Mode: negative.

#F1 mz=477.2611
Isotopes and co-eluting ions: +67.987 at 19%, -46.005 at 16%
50.9381 6
59.0127 19 C2H3O2-
78.9577 9 O3P-
110.9834 8
217.7967 54
217.8239 27
241.2179 7
267.0330 7
267.2328 100 C17H31O2-
281.2470 8 C18H33O2-
477.2591 11 C23H42O8P- (precursor)
What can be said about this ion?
Ion formula probably C23H42O8P-. This ion alone may not settle the call. Estimated probability 0.84. It comes off at 10.8 min. Collision energy 40.

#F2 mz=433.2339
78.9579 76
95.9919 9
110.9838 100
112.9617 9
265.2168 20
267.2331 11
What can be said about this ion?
Ranked ion formulas (unconfirmed): C21H38O7P- (score 0.57, explains 82%). The first would be C21H39O7P as [M-H]-. Under C21H38O7P-: peaks explained: 267.2331 C17H31O2-, 265.2168 C17H29O2-, 110.9838 CH4O4P-, 78.9579 O3P-. The spectrum may be mixed. It comes off at 10.6 min. Collision energy 40.

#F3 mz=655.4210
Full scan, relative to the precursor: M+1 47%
59.0126 98 C2H3O2-
78.9576 3
87.0438 11 C4H7O2-
112.9832 2
129.1643 2
135.0641 4
167.0081 2
177.0750 3
205.1598 14 C14H21O-
219.8020 14
233.1892 4 C16H25O-
259.1703 3
267.2309 5 C17H31O2-
277.1803 53 C17H25O3-
296.9704 3
304.9328 3
347.2223 19 C21H31O4-
395.2451 4
397.1884 3
437.2561 17
519.2013 6
531.9999 3
586.5149 2
655.4217 100 C39H59O8- (precursor)
What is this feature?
[M-H]- of C39H60O8; best candidate, uncertain: CC(C)(C)c1cc(CCC(=O)OCC(CO)(CO)COC(=O)CCc2cc(C(C)(C)C)c(O)c(C(C)(C)C)c2)cc(C(C)(C)C)c1O. Class: Benzene and substituted derivatives. Estimated probability 0.69. It comes off at 10.3 min. Collision energy 40.
Structure candidates for C39H60O8 [M-H]-, most likely first: CC(C)(C)c1cc(CCC(=O)OCC(CO)(CO)COC(=O)CCc2cc(C(C)(C)C)c(O)c(C(C)(C)C)c2)cc(C(C)(C)C)c1O 69%; other 31%

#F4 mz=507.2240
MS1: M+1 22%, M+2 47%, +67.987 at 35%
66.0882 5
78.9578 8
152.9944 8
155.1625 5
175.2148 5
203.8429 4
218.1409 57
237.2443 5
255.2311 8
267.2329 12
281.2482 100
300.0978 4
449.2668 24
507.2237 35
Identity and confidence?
Ranked ion formulas (unconfirmed): C26H36ClN2O6- (score 0.08, explains 71%). It comes off at 10.8 min. Collision energy 40.

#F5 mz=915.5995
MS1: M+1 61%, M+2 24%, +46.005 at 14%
82.1011 5
83.0125 37 C4H3O2-
102.9559 5
112.9845 14
171.0656 7 C8H11O4-
205.1597 39 C14H21O-
233.1908 8 C16H25O-
259.1679 8 C17H23O2-
277.1803 100 C17H25O3-
347.2223 9 C21H31O4-
389.2335 38 C23H33O5-
601.0057 6
607.4035 19
697.4345 16
915.6004 78 C56H83O10- (precursor)
Identity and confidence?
[M-H]- of C56H84O10; best candidate, uncertain: CC(C)(C)c1cc(CCC(=O)OCC(CO)(COC(=O)CCc2cc(C(C)(C)C)c(O)c(C(C)(C)C)c2)COC(=O)CCc2cc(C(C)(C)C)c(O)c(C(C)(C)C)c2)cc(C(C)(C)C)c1O. Estimated probability 0.52. It comes off at 10.9 min. Collision energy 40.
Structure candidates for C56H84O10 [M-H]-, most likely first: CC(C)(C)c1cc(CCC(=O)OCC(CO)(COC(=O)CCc2cc(C(C)(C)C)c(O)c(C(C)(C)C)c2)COC(=O)CCc2cc(C(C)(C)C)c(O)c(C(C)(C)C)c2)cc(C(C)(C)C)c1O 52%; other 48%

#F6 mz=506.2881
78.9578 22 O3P-
140.0106 6 C2H7NO4P-
152.9948 7 C3H6O5P-
196.0366 9 C5H11NO5P-
219.0134 12
255.2308 3
267.2327 13 C17H31O2-
268.2358 9
269.2398 2
281.2492 4
295.2644 2
309.2796 100 C20H37O2-
436.2570 2
438.2607 5 C20H41NO7P- loss of C4H4O
Identity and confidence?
Ion C24H45NO8P-, likely [M-H]- of C24H46NO8P; structure open. Class: Glycerophospholipids. A better scan would help confirm this. Estimated probability 0.78. The spectrum may be mixed. It comes off at 10.5 min. Collision energy 40.
Structure candidates for C24H46NO8P [M-H]-, most likely first: CCCCCCCC=CCCCCCCCC(=O)OCC(O)COP(=O)(O)OCCNC(C)=O 9%; CCCCCCCC=CCCCCCCCC(=O)NCCOP(=O)(O)OCC(O)COC(C)=O 3%; other 88%

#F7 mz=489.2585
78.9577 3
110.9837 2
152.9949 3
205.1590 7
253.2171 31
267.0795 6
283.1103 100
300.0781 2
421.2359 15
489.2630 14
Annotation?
Ranked ion formulas (unconfirmed): C24H42O8P- (score 0.35, explains 86%). The spectrum may be mixed. It comes off at 10.8 min. Collision energy 40.

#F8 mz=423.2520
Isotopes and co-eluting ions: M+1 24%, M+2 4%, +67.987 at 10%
78.9578 9 O3P-
110.9839 7 CH4O4P-
167.0104 10 C4H8O5P-
255.2328 100 C16H31O2-
256.2359 3
423.2516 31 C20H40O7P- (precursor)
Identity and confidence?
[M-H]- of C20H41O7P; a weak lead is CCCCCCCCCCCCCCCC(=O)OCC(O)COP(=O)(O)OC or something close to it. Class: Glycerophospholipids. Estimated probability 0.56. It comes off at 10.5 min. Collision energy 40.
Structure candidates for C20H41O7P [M-H]-, most likely first: CCCCCCCCCCCCCCCC(=O)OCC(O)COP(=O)(O)OC 56%; CCCCCCCCCCCCCCCC(=O)OC(CO)COP(=O)(O)OC (in silico) 4%; (2-methoxy-3-phosphonooxypropyl) hexadecanoate, CCCCCCCCCCCCCCCC(=O)OCC(COP(=O)(O)O)OC 4%; other 36%

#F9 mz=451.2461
78.9577 9 O3P-
110.9744 3
110.9838 5 CH4O4P-
185.0203 2
253.2170 5 C16H29O2-
254.2207 11
255.2328 14 C16H31O2-
281.2482 48 C18H33O2-
282.2516 46
283.2274 3
283.2547 100
What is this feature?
A weak lead: PA 18:0, C21H41O8P, [M-H]-. Estimated probability 0.61. The spectrum may be mixed. It comes off at 10.7 min. Collision energy 40.

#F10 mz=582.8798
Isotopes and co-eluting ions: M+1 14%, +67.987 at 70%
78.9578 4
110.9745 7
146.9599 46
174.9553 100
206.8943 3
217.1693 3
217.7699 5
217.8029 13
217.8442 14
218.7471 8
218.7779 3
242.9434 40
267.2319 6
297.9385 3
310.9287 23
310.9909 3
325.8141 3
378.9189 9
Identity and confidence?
Reads as inorganic or metal-containing ion. Estimated probability 0.80. It comes off at 10.8 min. Collision energy 40.

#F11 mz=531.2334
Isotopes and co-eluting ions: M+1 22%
78.9575 10
79.0798 3
89.0351 3
110.9836 8
112.9841 4 C2H2NaO4-
146.9375 7
165.8627 4
190.9265 5
227.2012 31 C14H27O2-
267.2327 100 C17H31O2-
295.2642 5 C19H35O2-
395.2220 11
402.8752 5
463.2495 30
464.2773 14
504.3165 5
Which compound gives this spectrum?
Ion formula probably C23H41NaO10P-. This ion alone may not settle the call. Estimated probability 0.62. It comes off at 10.6 min. Collision energy 40.

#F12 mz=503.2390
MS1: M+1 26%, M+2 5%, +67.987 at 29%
78.9578 7 O3P-
110.9839 6
167.0105 7
185.0209 3
267.2328 100 C17H31O2-
268.2365 2
435.2513 60 C21H40O7P- loss of CHNaO2
503.2358 3 C22H41NaO9P- (precursor)
Annotation?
Likely the lipid LPA 18:1 (C21H41O7P, [M-H+HCOONa]-). This ion alone may not settle the call. Estimated probability 0.71. It comes off at 10.9 min. Collision energy 40.

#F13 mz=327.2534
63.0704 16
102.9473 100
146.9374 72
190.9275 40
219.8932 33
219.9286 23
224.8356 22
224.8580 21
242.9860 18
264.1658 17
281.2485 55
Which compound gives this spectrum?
Ion formula probably C19H35O4-. Some main peaks are unassigned, so the spectrum may be mixed. The spectrum may be mixed. It comes off at 10.6 min. Collision energy 40.

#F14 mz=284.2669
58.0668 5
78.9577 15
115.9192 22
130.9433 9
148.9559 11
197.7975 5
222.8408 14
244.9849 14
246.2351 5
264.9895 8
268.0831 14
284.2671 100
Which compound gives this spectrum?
Ion formula probably C18H35O2-. What was isolated is the M+1 isotope of that ion. The spectrum may be mixed. It comes off at 10.7 min. Collision energy 40.

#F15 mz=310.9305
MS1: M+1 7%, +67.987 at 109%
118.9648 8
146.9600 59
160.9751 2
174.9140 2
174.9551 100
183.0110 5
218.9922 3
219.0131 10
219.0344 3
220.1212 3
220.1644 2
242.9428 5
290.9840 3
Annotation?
Reads as inorganic or metal-containing ion. Estimated probability 0.80. It comes off at 10.7 min. Collision energy 40.

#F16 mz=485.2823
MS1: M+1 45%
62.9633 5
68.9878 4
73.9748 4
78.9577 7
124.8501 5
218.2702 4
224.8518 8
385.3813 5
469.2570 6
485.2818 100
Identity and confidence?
Ion formula probably C29H42O4P-. It comes off at 10.4 min. Collision energy 40.

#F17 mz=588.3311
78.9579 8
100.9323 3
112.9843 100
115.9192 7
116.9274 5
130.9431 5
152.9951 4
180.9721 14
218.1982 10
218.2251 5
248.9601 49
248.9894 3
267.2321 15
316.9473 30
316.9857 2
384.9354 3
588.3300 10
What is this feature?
Ion formula probably C29H51NO9P-. This spectrum alone may not be enough to confirm it. Some main peaks are unassigned, so the spectrum may be mixed. The spectrum may be mixed. It comes off at 10.6 min. Collision energy 40.

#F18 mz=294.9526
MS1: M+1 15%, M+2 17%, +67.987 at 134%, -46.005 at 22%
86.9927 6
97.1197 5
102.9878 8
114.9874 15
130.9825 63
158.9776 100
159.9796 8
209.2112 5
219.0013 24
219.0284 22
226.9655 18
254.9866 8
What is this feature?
Reads as inorganic or metal-containing ion. Estimated probability 0.80. It comes off at 10.7 min. Collision energy 40.

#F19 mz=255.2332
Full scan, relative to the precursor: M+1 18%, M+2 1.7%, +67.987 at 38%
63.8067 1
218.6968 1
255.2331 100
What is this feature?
Ion formula probably C16H31O2-. This ion alone may not settle the call. It comes off at 10.4 min. Collision energy 40.

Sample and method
Sample origin: Edwardsiella tarda
MS platform: Agilent 6470A
This injection: medium: M9 minimal medium; strain: ATCC 15947; material: Bacterial cells; time: 5 h; treatment: control (no arginine); chromatography: Normal phase; Agilent ZORBAX Eclipse Plus C18 (100 x 2.1 mm, 3.5 µm)
Title: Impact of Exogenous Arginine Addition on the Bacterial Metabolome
